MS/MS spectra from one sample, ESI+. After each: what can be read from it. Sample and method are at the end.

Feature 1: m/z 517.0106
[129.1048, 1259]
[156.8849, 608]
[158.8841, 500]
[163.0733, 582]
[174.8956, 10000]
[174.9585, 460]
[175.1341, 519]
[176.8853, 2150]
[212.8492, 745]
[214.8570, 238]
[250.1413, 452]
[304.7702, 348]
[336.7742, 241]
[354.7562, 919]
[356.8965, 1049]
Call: Reads as inorganic or metal-containing ion. Estimated probability 0.65. Retention time: 2.4 min.

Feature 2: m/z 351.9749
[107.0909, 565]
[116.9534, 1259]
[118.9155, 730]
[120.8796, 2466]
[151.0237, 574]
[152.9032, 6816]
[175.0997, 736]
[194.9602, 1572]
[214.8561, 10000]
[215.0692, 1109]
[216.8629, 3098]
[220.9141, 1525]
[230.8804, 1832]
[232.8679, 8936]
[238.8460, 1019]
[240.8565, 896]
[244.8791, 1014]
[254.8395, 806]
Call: Reads as inorganic or metal-containing ion. Estimated probability 0.65. Retention time: 6.7 min.

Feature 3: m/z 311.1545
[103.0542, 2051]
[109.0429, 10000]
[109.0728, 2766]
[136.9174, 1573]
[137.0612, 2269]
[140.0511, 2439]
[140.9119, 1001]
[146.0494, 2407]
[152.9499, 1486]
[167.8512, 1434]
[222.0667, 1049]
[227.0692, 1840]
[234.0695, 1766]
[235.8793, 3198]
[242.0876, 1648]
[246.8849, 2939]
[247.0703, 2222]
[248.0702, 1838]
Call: Peaks explained: 140.0511 C7H7FNO+, 103.0542 C8H7+. Composition C19H20FN2O+; not identified further. Much of the strong signal is not assigned to this ion. Retention time: 15.9 min.

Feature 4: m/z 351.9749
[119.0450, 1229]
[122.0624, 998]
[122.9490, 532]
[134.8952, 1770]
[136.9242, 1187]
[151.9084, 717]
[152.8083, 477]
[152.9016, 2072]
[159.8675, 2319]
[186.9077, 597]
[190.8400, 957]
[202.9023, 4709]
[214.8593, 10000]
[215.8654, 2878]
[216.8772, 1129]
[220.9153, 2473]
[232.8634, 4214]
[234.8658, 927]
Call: Reads as inorganic or metal-containing ion. Estimated probability 0.80. Retention time: 4.2 min.

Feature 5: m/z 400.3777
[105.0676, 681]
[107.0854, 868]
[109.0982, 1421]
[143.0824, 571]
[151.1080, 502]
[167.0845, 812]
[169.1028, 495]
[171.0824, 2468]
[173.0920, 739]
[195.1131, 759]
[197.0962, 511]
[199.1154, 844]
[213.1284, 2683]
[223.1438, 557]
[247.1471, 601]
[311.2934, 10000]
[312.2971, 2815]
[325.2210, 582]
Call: Tentative composition C24H50NO3+. Retention time: 35.5 min.

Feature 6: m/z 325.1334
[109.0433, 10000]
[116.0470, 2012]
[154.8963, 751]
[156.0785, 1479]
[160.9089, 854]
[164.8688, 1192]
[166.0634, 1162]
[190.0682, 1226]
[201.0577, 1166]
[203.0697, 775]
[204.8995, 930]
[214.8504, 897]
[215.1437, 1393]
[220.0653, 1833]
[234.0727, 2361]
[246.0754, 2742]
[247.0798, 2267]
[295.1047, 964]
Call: Tentative composition C19H18FN2O2+. Much of the strong signal is not assigned to this ion. Retention time: 16.9 min.

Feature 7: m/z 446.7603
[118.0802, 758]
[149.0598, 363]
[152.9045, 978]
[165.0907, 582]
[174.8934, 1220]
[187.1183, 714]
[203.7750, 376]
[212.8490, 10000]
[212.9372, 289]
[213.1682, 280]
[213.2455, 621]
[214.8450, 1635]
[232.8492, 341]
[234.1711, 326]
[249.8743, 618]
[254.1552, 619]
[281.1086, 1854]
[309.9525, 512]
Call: Reads as inorganic or metal-containing ion. Estimated probability 0.65. Retention time: 2.5 min.

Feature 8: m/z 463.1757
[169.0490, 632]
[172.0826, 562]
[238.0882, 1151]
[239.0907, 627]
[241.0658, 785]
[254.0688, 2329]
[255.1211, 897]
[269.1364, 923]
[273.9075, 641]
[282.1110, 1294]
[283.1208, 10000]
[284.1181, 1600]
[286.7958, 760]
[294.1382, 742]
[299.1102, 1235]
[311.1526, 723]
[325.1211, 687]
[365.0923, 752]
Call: Tentative composition C20H27N6O5S+. This scan alone may not settle the call. Estimated probability 0.69. Retention time: 21.2 min.

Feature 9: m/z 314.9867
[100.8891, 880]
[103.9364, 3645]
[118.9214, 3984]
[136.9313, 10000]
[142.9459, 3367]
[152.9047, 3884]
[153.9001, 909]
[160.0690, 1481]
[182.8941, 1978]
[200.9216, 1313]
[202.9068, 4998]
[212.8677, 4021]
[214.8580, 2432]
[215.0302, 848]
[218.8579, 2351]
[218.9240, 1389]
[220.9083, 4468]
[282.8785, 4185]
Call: Reads as inorganic or metal-containing ion. Estimated probability 0.65. Retention time: 2.6 min.

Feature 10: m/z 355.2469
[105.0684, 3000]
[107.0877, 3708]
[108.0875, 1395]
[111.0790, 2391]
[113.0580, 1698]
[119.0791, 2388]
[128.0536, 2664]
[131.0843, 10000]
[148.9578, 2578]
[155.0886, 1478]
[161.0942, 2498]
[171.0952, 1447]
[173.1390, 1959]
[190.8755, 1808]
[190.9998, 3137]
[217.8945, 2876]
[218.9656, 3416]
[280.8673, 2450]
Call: Composition C20H35O5+; not identified further. This scan alone may not settle the call. Much of the strong signal is not assigned to this ion. Retention time: 28.9 min.

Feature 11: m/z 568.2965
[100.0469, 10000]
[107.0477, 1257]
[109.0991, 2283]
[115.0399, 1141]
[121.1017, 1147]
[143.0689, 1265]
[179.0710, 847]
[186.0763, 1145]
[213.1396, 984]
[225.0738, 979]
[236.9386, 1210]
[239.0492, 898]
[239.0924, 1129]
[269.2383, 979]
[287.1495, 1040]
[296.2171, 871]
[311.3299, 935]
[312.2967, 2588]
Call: Tentative composition C25H46NO13+. This spectrum alone may not be enough to confirm it. Retention time: 35.0 min.

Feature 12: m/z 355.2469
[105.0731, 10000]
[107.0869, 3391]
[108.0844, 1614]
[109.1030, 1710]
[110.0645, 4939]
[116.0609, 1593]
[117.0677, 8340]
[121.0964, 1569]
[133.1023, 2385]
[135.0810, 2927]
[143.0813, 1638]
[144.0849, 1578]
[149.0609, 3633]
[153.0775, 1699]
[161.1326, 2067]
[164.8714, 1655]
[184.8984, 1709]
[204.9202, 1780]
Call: Tentative composition C20H35O5+. This scan alone may not settle the call. Much of the strong signal is not assigned to this ion. Retention time: 27.9 min.

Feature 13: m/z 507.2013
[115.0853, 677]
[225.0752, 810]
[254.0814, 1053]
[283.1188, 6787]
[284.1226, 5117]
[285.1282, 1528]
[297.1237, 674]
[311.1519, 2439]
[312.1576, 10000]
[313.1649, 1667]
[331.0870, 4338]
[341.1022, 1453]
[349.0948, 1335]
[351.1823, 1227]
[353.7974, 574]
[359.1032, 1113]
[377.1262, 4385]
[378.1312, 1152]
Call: Assigned ions: 297.1237 C17H17N2O3+, 225.0752 C11H13O5+. Ion C22H31N6O6S+, likely [M+H]+ of C22H30N6O6S; structure open. Likely class: Benzene and substituted derivatives. Estimated probability 0.74. Retention time: 19.0 min.
Candidates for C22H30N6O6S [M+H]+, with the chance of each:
CCCc1nc(C)c2c(=O)[nH]c(-c3cc(S(=O)(=O)NCCNC(=O)C(C)O)ccc3OCC)nn12 (in silico) 0.16
CCCc1nc(C)c2c(=O)[nH]c(-c3cc(S(=O)(=O)N(C)CC(=O)N(C)OC)ccc3OCC)nn12 0.07
none of these 0.77

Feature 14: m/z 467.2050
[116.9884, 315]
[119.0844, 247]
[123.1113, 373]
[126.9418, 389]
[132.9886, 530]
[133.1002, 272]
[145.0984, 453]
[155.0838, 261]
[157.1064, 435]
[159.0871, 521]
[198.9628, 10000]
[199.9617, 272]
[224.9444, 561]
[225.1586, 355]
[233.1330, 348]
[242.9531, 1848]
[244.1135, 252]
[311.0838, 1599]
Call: Tentative composition C25H32NaO7+. This ion alone may not settle the call. Much of the strong signal is not assigned to this ion. Retention time: 34.7 min.

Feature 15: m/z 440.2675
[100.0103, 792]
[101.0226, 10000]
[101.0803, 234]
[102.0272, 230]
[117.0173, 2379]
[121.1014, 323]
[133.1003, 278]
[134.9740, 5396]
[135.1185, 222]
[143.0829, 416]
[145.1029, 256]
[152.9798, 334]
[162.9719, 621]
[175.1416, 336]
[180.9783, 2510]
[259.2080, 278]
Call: Tentatively Docusate, CCCCC(CC)COC(=O)CC(C(=O)OCC(CC)CCCC)S(=O)(=O)O (C20H38O7S, [M+NH4]+). Estimated probability 0.61. Retention time: 34.7 min.
Candidates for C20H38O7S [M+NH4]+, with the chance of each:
Docusate, CCCCC(CC)COC(=O)CC(C(=O)OCC(CC)CCCC)S(=O)(=O)O 0.61
none of these 0.39

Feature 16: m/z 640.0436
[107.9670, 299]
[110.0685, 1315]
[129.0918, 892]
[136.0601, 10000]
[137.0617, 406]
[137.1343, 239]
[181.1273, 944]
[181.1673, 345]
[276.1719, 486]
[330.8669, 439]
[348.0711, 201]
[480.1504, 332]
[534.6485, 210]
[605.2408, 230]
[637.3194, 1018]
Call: Fragment formulas: 136.0601 C4H10NO4+, 129.0918 C7H13O2+. Tentative composition C15H25N5O17P3+. Estimated probability 0.55. Retention time: 8.8 min.
Candidates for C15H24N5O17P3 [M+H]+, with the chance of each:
ADP-ribose 1''-phosphate, Nc1ncnc2c1ncn2C1OC(COP(=O)(O)OP(=O)(O)OCC2OC(OP(=O)(O)O)C(O)C2O)C(O)C1O 0.14
ADP-ribose 2'-phosphate, Nc1ncnc2c1ncn2C1OC(COP(=O)(O)OP(=O)(O)OC2OC(CO)C(O)C2O)C(O)C1OP(=O)(O)O 0.03
none of these 0.83

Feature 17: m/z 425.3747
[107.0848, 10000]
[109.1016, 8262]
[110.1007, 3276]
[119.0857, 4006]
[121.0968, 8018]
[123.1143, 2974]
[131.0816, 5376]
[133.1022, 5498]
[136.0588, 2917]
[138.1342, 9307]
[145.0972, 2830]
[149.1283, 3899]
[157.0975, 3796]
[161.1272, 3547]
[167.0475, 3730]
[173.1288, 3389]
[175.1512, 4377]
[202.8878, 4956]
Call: Tentative composition C30H49O+. This scan alone may not settle the call. Much of the strong signal is not assigned to this ion. Retention time: 38.1 min.

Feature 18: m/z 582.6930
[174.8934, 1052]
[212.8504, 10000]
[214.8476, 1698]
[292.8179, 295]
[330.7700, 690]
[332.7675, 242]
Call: Reads as inorganic or metal-containing ion. Estimated probability 0.80. Retention time: 2.2 min.

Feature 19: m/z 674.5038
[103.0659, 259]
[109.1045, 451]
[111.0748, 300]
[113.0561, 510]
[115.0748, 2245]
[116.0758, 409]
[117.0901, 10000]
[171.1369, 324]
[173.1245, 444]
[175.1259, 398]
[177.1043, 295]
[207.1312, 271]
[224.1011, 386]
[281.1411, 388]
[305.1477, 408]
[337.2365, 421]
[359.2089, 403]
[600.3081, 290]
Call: Tentatively PPG (11), CC(O)COC(C)COC(C)COC(C)COC(C)COC(C)COC(C)COC(C)COC(C)COC(C)COC(C)CO (C33H68O12, [M+NH4]+). Likely class: Organooxygen compounds. This scan alone may not settle the call. Estimated probability 0.62. Retention time: 34.5 min.
Candidates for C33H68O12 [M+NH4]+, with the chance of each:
PPG (11), CC(O)COC(C)COC(C)COC(C)COC(C)COC(C)COC(C)COC(C)COC(C)COC(C)COC(C)CO 0.62
none of these 0.38

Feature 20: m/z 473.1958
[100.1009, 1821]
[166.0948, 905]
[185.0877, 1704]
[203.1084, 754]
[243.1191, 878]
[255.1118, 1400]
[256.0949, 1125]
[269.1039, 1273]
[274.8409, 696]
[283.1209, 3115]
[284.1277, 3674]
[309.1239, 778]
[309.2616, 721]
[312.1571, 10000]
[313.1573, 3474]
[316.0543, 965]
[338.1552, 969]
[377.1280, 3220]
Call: Main product ions: 377.1280 C17H21N4O4S+, 284.1277 C17H18NO3+, 269.1039 C14H13N4O2+, 255.1118 C7H19N4O4S+. Tentative composition C22H29N6O4S+. Estimated probability 0.57. Retention time: 17.9 min.
Candidates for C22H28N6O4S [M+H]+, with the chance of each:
CCCc1nc(C)c2c(=O)[nH]c(-c3cc(S(=O)(=O)N4C=CN(C)CC4)ccc3OCC)nn12 (in silico) 0.11
none of these 0.89

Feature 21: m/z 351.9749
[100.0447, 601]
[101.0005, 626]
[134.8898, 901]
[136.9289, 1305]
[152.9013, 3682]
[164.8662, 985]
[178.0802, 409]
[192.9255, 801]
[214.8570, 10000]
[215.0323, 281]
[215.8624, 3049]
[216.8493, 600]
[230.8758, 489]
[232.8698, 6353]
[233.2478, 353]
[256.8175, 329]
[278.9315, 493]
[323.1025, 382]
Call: Reads as inorganic or metal-containing ion. Estimated probability 0.80. Retention time: 7.3 min.

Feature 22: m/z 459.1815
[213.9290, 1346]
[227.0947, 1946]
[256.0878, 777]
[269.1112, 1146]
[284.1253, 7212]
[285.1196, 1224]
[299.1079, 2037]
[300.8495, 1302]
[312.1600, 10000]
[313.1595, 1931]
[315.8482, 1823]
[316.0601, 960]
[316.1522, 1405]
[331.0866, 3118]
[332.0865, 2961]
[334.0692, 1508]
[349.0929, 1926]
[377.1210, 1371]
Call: Assigned ions: 331.0866 C15H15N4O3S+, 299.1079 C14H15N6S+, 269.1112 C16H17N2S+. Ion C21H27N6O4S+, likely [M+H]+ of C21H26N6O4S; structure open. Estimated probability 0.74. Retention time: 14.7 min.
Candidates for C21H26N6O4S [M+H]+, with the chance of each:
CCCc1nc(C)c2c(=O)[nH]c(-c3cc(S(=O)(=O)N4C=CNCC4)ccc3OCC)nn12 (in silico) 0.11
none of these 0.89

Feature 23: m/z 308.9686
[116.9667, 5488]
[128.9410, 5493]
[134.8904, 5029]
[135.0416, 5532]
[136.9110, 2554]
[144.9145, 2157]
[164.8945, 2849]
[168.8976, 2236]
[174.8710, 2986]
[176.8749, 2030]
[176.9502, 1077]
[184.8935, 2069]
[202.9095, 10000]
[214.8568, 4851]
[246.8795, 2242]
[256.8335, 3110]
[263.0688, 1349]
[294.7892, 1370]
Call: Reads as inorganic or metal-containing ion. Estimated probability 0.65. Retention time: 38.8 min.

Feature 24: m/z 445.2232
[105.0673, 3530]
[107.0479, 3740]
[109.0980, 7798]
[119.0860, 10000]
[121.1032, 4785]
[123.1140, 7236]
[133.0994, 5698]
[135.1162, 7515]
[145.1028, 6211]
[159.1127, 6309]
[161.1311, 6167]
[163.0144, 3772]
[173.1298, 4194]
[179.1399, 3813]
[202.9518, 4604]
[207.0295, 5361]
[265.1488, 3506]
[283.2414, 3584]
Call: Tentative composition C25H33O7+. This scan alone may not settle the call. Much of the strong signal is not assigned to this ion. Retention time: 34.8 min.

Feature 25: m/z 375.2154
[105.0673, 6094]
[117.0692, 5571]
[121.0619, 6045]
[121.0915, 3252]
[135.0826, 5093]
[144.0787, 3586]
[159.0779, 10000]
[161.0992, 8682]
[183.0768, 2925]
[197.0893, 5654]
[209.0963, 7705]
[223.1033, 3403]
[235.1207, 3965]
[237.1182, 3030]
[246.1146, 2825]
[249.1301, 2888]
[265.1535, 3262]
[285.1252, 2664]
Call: Tentative composition C22H31O5+. This scan alone may not settle the call. Much of the strong signal is not assigned to this ion. Retention time: 20.9 min.

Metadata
Sample origin: Homo sapiens
MS platform: 6530 QTOF
Sample: time: 2 h
Dataset: sildenafil human invitro metabolites as time
Keywords: sildenafil, metabolism
Repository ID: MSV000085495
